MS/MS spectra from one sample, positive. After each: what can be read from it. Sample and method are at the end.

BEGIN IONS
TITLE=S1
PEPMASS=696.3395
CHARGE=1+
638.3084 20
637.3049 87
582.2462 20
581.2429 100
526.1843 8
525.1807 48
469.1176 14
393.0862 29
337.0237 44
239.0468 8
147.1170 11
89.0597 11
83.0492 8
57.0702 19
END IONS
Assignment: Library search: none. No formula scored well. Low-mass fragments fit 147.1170 C11H15+, 89.0597 C4H9O2+, 83.0492 C5H7O+, 57.0702 C4H9+. Retention time: 8.5 min.

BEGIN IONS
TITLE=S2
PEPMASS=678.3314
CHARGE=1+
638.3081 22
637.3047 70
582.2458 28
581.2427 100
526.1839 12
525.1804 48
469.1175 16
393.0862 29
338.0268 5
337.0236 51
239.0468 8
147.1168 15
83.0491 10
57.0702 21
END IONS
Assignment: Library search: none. No formula scored well. Low-mass fragments fit 147.1168 C11H15+, 83.0491 C5H7O+, 57.0702 C4H9+. Retention time: 8.5 min.

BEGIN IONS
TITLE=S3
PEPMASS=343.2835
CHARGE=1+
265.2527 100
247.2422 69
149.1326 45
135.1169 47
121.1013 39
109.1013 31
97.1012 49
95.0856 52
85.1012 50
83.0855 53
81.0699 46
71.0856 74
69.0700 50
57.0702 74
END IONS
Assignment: [M+H]+ of C20H38O4; a weak lead is 9-acetyloxyoctadecanoic acid, CCCCCCCCCC(CCCCCCCC(=O)O)OC(C)=O or something close to it. Likely class: Fatty Acyls. Confidence 0.52. Retention time: 8.5 min.
Possible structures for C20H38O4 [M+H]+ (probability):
  9-acetyloxyoctadecanoic acid, CCCCCCCCCC(CCCCCCCC(=O)O)OC(C)=O, p=5%
  12-acetyloxyoctadecanoic acid, CCCCCCC(CCCCCCCCCCC(=O)O)OC(C)=O, p=5%
  8-acetyloxyoctadecanoic acid, CCCCCCCCCCC(CCCCCCC(=O)O)OC(C)=O, p=5%
  10-acetyloxyoctadecanoic acid, CCCCCCCCC(CCCCCCCCC(=O)O)OC(C)=O, p=3%
  not listed, p=82%
Peak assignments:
  m/z 265.2527 C18H33O+
  m/z 247.2422 C18H31+
  m/z 149.1326 C11H17+
  m/z 135.1169 C10H15+
  m/z 121.1013 C9H13+
  m/z 109.1013 C8H13+
  m/z 97.1012 C7H13+
  m/z 95.0856 C7H11+
  m/z 85.1012 C6H13+
  m/z 83.0855 C6H11+
  m/z 81.0699 C6H9+
  m/z 71.0856 C5H11+
  m/z 69.0700 C5H9+
  m/z 57.0702 C4H9+

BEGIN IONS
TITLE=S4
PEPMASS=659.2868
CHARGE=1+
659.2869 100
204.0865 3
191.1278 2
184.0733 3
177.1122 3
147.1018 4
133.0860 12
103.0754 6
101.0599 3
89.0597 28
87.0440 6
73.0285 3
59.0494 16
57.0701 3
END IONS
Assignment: Tentatively CC(C)(C)c1ccc(OP2(=O)OCC3(CO2)COP(=O)(Oc2ccc(C(C)(C)C)cc2C(C)(C)C)OC3)c(C(C)(C)C)c1 (C33H50O8P2, [M+Na]+). This ion alone may not settle the call. Confidence 0.60. Retention time: 8.5 min.
Peak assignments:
  m/z 659.2869 precursor
  m/z 191.1278 C9H19O4+
  m/z 147.1018 C7H15O3+
  m/z 103.0754 C5H11O2+
  m/z 101.0599 C5H9O2+
  m/z 87.0440 C4H7O2+
  m/z 73.0285 C3H5O2+
  m/z 59.0494 C3H7O+
  m/z 57.0701 C4H9+

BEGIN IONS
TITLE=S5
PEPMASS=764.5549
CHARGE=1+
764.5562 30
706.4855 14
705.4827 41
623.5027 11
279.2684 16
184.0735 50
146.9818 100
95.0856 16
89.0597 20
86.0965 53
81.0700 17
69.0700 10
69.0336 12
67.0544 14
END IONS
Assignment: A weak lead: PC O-34:3, C42H80NO7P, [M+Na]+. Confidence 0.83. Retention time: 8.6 min.
Peak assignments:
  m/z 764.5562 precursor
  m/z 705.4827 C39H71NaO7P+
  m/z 279.2684 C19H35O+
  m/z 146.9818 C2H5NaO4P+
  m/z 95.0856 C7H11+
  m/z 86.0965 C5H12N+
  m/z 81.0700 C6H9+
  m/z 69.0700 C5H9+
  m/z 69.0336 C4H5O+
  m/z 67.0544 C5H7+

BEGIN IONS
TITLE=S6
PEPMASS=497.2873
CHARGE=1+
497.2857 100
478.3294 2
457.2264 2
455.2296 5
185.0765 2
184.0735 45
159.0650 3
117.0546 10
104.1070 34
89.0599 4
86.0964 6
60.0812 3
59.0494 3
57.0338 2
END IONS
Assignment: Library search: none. No formula scored well. Low-mass fragments fit 117.0546 C5H9O3+, 104.1070 C5H14NO+, 89.0599 C4H9O2+, 86.0964 C5H12N+, 60.0812 C3H10N+, 59.0494 C3H7O+, 57.0338 C3H5O+. Retention time: 8.4 min.

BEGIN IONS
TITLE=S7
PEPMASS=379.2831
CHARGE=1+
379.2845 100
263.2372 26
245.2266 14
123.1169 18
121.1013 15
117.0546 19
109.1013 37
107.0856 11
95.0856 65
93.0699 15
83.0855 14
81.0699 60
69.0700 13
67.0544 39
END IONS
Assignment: Best ion formula, uncertain: C23H39O4+. Retention time: 8.6 min.
Peak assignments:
  m/z 379.2845 precursor
  m/z 263.2372 C18H31O+
  m/z 245.2266 C18H29+
  m/z 123.1169 C9H15+
  m/z 121.1013 C9H13+
  m/z 117.0546 C5H9O3+
  m/z 109.1013 C8H13+
  m/z 107.0856 C8H11+
  m/z 95.0856 C7H11+
  m/z 93.0699 C7H9+
  m/z 83.0855 C6H11+
  m/z 81.0699 C6H9+
  m/z 69.0700 C5H9+
  m/z 67.0544 C5H7+

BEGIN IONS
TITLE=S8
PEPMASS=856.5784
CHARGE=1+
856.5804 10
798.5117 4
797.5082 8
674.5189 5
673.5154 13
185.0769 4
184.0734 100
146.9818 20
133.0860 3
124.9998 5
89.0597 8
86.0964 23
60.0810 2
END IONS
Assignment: Best ion formula, uncertain: C48H84NNaO8P+. This ion alone may not settle the call. Confidence 0.68. Retention time: 8.6 min.
Peak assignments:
  m/z 856.5804 precursor
  m/z 797.5082 C45H75NaO8P+
  m/z 146.9818 C2H5NaO4P+
  m/z 86.0964 C5H12N+

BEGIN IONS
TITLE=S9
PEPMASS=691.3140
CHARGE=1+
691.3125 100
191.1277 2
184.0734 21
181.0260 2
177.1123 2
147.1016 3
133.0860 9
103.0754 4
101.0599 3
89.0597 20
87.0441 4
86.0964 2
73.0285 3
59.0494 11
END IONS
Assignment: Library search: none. No formula scored well. Low-mass fragments fit 147.1016 C7H15O3+, 133.0860 C6H13O3+, 103.0754 C5H11O2+, 101.0599 C5H9O2+, 89.0597 C4H9O2+, 87.0441 C4H7O2+, 86.0964 C5H12N+, 73.0285 C3H5O2+, 59.0494 C3H7O+. Retention time: 8.5 min.

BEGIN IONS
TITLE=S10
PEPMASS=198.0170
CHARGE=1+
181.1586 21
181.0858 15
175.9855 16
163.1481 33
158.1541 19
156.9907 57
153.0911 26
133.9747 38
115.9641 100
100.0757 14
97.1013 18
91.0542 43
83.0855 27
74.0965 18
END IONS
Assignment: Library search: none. No formula scored well. Retention time: 8.7 min.

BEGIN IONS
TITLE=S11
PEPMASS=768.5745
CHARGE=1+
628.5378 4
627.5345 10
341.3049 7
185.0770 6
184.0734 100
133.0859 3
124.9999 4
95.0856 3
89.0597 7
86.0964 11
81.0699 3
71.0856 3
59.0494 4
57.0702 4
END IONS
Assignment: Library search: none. No formula scored well. Low-mass fragments fit 89.0597 C4H9O2+, 86.0964 C5H12N+. Retention time: 8.6 min.

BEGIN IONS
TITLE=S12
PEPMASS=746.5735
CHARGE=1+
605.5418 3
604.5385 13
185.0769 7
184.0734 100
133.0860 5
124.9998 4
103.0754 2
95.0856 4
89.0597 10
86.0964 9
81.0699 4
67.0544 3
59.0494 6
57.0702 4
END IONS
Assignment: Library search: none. No formula scored well. Low-mass fragments fit 89.0597 C4H9O2+, 86.0964 C5H12N+, 59.0494 C3H7O+. Retention time: 8.8 min.

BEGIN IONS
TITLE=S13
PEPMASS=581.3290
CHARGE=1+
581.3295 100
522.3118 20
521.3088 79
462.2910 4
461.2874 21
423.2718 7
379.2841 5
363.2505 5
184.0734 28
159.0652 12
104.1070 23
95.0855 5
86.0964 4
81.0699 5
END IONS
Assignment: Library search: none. No formula scored well. Losses from the precursor: C2H4O2 to 521.3088. Low-mass fragments fit 159.0652 C7H11O4+, 104.1070 C5H14NO+, 95.0855 C7H11+, 86.0964 C5H12N+, 81.0699 C6H9+. Retention time: 8.5 min.

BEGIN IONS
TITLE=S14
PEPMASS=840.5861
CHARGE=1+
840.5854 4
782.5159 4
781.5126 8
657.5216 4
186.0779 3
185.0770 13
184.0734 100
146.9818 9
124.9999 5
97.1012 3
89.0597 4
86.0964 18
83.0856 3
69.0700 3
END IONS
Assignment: Best ion formula, uncertain: C48H84NNaO7P+. Likely class: Glycerophospholipids. This scan alone may not settle the call. Confidence 0.69. Retention time: 8.6 min.
Peak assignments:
  m/z 840.5854 precursor
  m/z 781.5126 C45H75NaO7P+
  m/z 146.9818 C2H5NaO4P+
  m/z 86.0964 C5H12N+

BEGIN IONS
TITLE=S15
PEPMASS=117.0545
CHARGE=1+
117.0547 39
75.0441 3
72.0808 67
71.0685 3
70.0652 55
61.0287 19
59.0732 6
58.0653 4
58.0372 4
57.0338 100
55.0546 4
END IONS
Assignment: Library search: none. No formula scored well. Losses from the precursor: C2H4O2 to 57.0338. Low-mass fragments fit 61.0287 C2H5O2+, 57.0338 C3H5O+. Retention time: 8.4 min.

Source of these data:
Source: Baboon
MS platform: Q Exactive
Study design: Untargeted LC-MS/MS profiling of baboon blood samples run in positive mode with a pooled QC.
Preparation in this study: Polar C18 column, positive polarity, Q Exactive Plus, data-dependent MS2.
Material: blood
Method: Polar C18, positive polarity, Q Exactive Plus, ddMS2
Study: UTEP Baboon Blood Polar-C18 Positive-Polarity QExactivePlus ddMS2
